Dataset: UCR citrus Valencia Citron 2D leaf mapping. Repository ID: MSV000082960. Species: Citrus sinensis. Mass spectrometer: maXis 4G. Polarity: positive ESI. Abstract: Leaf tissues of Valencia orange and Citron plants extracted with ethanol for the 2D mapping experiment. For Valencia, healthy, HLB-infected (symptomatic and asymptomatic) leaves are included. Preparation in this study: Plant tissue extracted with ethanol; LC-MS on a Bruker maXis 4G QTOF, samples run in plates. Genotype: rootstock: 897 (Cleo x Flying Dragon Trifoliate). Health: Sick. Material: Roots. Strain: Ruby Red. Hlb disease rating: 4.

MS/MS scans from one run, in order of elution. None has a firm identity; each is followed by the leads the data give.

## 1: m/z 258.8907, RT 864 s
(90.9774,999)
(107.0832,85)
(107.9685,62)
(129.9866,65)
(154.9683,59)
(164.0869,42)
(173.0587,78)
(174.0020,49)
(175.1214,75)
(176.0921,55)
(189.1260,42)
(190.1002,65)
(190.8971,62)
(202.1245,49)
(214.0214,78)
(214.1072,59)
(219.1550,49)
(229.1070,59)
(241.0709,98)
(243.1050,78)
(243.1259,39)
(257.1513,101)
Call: Probably not a sample metabolite as such: salt cluster ion, CH5O4Cl2Na3K+. This scan alone may not settle the call. Confidence 0.94.

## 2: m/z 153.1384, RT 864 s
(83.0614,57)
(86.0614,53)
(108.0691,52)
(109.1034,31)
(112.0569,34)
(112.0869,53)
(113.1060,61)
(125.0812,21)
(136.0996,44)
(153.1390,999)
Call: Assigned ions: 113.1060 C6H13N2+, 83.0614 C4H7N2+. Best ion formula, uncertain: C9H17N2+.

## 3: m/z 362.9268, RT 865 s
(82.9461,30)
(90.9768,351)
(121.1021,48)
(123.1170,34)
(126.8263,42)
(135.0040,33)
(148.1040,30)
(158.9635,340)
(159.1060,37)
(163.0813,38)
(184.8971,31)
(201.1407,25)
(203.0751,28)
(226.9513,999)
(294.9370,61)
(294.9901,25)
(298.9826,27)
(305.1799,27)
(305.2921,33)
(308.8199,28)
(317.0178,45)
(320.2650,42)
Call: Reads as inorganic or metal-containing ion. Confidence 0.80.

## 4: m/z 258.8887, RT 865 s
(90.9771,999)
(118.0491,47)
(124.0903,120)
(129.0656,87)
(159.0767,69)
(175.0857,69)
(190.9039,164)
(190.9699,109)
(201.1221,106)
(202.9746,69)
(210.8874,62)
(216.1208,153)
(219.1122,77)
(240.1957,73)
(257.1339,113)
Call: Probably not a sample metabolite as such: salt cluster ion, CH5O4Cl2Na3K+. This scan alone may not settle the call. Confidence 0.94.

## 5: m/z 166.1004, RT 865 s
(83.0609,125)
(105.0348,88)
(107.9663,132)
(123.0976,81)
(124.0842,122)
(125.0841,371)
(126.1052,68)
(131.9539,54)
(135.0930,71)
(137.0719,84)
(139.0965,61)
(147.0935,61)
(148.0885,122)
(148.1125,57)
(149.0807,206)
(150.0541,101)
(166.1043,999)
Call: No confident match or formula.

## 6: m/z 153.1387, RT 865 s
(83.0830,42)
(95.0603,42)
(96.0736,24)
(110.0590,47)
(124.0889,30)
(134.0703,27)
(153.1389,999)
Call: Best ion formula, uncertain: C9H17N2+. This scan alone may not settle the call.

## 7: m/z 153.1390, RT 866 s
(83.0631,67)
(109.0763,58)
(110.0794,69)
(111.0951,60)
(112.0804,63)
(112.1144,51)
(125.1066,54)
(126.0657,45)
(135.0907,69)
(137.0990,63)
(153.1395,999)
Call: Ion formula C9H17N2+; adduct and structure open. This scan alone may not settle the call.

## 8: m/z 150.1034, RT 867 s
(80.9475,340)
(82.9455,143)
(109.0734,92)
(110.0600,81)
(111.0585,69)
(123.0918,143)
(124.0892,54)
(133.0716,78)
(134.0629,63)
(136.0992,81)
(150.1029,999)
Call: Best ion formula, uncertain: C8H12N3+. This scan alone may not settle the call.

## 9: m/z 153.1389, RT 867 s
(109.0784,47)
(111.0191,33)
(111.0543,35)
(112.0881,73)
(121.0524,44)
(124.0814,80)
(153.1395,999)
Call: Best ion formula, uncertain: C9H17N2+. This scan alone may not settle the call.

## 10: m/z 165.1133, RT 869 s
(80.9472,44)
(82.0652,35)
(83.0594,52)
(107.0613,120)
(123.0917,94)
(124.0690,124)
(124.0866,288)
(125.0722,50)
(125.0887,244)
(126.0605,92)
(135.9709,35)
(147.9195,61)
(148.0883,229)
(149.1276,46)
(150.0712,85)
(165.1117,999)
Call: Fragment formulas: 148.0883 C8H10N3+, 124.0866 C6H10N3+, 123.0917 C7H11N2+, 107.0613 C6H7N2+, 83.0594 C4H7N2+, 82.0652 C5H8N+. Best ion formula, uncertain: C8H13N4+. Confidence 0.81.

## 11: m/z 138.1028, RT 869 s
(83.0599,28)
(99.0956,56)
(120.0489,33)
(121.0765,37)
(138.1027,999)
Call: Fragments: 121.0765 C7H9N2+, 83.0599 C4H7N2+. Ion C7H12N3+, likely [M+H]+ of C7H11N3; structure open.

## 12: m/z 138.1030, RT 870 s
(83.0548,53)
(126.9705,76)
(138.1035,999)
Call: Ion formula C7H12N3+; adduct and structure open. This scan alone may not settle the call.

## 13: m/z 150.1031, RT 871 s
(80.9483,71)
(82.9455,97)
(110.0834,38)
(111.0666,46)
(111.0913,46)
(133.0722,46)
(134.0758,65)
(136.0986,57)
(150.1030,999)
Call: Best ion formula, uncertain: C8H12N3+.

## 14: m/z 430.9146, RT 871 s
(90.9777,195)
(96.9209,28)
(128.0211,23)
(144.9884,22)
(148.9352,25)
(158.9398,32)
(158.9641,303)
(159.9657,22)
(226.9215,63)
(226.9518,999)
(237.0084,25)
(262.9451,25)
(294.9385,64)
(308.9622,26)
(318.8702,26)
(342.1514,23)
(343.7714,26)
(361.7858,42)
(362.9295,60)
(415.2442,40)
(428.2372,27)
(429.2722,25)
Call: Reads as inorganic or metal-containing ion. Confidence 0.80.

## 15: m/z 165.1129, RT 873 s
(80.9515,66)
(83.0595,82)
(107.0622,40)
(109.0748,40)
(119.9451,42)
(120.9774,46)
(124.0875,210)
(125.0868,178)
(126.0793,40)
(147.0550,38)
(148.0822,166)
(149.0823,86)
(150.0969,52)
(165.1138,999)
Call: Ion formula C8H13N4+; adduct and structure open. This scan alone may not settle the call.

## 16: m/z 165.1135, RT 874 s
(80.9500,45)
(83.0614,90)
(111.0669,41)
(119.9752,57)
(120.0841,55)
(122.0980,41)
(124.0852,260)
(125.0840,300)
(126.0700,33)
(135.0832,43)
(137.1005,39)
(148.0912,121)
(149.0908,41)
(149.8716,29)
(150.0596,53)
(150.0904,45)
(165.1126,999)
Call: Ion formula C8H13N4+; adduct and structure open. This scan alone may not settle the call.

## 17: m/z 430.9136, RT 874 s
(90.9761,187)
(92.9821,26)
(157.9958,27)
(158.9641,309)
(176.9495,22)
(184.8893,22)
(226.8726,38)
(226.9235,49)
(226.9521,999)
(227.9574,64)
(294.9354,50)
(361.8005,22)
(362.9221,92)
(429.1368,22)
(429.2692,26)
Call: Reads as inorganic or metal-containing ion. Confidence 0.80.

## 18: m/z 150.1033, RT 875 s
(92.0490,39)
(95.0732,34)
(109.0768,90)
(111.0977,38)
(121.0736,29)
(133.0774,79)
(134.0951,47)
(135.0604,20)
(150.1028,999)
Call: Fragment formulas: 133.0774 C8H9N2+, 109.0768 C6H9N2+. Best ion formula, uncertain: C8H12N3+. Confidence 0.88.

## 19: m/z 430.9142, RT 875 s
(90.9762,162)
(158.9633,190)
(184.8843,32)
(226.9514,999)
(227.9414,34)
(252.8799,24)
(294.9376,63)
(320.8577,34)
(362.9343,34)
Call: Reads as inorganic or metal-containing ion. Confidence 0.80.

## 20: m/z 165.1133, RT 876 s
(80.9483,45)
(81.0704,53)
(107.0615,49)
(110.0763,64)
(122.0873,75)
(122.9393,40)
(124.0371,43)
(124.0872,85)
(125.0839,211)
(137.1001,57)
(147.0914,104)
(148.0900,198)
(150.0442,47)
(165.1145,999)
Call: Ion formula C8H13N4+; adduct and structure open. This scan alone may not settle the call.

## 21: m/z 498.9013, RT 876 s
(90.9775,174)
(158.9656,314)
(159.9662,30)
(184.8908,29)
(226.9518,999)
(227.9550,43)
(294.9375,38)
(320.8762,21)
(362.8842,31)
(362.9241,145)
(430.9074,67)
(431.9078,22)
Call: Reads as inorganic or metal-containing ion. Confidence 0.80.

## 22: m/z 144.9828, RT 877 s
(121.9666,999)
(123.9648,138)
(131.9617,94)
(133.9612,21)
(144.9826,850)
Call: Reads as inorganic or metal-containing ion. This scan alone may not settle the call. Confidence 0.76.
